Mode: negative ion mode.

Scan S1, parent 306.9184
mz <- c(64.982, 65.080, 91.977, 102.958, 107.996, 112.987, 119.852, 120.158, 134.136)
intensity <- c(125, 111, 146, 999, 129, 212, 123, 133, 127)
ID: Likely inorganic or metal-containing ion. Estimated probability 0.65. Eluted at 1.3 min. Collision energy 27.5.

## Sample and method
Mass spectrometer: Thermo Q Exactive Orbitrap
Study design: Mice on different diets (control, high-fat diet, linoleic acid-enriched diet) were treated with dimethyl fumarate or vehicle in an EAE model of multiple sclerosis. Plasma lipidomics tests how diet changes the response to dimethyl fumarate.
Run type: pooled QC
Sample: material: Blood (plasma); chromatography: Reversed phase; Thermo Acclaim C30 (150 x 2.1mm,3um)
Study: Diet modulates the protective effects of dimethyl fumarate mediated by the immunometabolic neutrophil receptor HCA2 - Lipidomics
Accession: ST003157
